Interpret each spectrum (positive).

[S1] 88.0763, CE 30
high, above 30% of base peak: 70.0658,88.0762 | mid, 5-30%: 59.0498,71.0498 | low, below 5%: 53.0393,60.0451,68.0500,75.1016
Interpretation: Ion C4H10NO+, likely [M+H]+ of C4H9NO; structure open. tR 1233 s.
Chance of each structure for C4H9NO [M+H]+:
3-aminobut-3-en-2-ol, C=C(N)C(C)O: 0.12
1-aminobut-3-en-1-ol, C=CCC(N)O: 0.04
2-methylazetidin-2-ol, CC1(O)CCN1: 0.04
not listed: 0.80
Fragment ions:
53.0393: C4H5+ loss of H2O + NH3
59.0498: C3H7O+ loss of CH3N
60.0451: C2H6NO+ loss of C2H4
70.0658: C4H8N+ loss of H2O
71.0498: C4H7O+ loss of NH3
88.0762: C4H10NO+ precursor

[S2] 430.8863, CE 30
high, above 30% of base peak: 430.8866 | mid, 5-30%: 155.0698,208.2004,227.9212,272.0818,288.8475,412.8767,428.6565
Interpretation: Reads as inorganic or metal-containing ion. tR 1234 s.

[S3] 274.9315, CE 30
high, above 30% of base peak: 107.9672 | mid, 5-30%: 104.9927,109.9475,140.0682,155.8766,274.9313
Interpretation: Reads as inorganic or metal-containing ion. This scan alone may not settle the call. tR 1233 s.

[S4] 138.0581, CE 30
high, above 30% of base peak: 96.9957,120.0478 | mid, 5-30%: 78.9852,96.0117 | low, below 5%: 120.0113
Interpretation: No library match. No confident formula. Mass differences fit H2O to 120.0478, C3H9N to 78.9852. tR 1234 s.

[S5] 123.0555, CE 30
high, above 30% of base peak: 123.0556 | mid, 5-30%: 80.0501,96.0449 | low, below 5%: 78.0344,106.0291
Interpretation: Tentatively Nicotinamide, NC(=O)c1cccnc1 (C6H6N2O, [M+H]+). Likely class: Pyridines and derivatives. tR 1234 s.
Chance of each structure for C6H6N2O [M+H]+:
Nicotinamide, NC(=O)c1cccnc1: 0.65
not listed: 0.35
Fragment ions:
78.0344: C5H4N+ loss of CH3NO
80.0501: C5H6N+ loss of HNCO
96.0449: C5H6NO+ loss of HCN
106.0291: C6H4NO+ loss of NH3
123.0556: C6H7N2O+ precursor

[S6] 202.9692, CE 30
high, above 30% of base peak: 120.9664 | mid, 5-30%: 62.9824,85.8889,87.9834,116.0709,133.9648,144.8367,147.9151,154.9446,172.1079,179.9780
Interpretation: Reads as inorganic or metal-containing ion. tR 1233 s.

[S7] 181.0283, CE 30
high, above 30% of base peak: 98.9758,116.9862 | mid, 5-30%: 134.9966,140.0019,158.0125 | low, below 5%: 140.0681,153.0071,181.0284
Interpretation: Likely calcium adduct ion: CaC6H9N2O2+. tR 1232 s.

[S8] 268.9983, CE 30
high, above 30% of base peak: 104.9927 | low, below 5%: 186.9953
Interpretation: Likely salt cluster ion: C6H9O6Na4+. tR 1233 s.

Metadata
Source: Mus musculus
Acquired on: Thermo Q Exactive HF-X Orbitrap
Study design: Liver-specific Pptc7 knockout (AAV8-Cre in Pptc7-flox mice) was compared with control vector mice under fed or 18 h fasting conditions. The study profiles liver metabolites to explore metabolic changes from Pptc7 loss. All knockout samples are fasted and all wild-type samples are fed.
Extract: acetonitrile/methanol/water 4/4/2
Method: HILIC positive mode
Genotype: hepatic Pptc7 knockout
Treatment: fasting 18 h
Material: Liver
Project: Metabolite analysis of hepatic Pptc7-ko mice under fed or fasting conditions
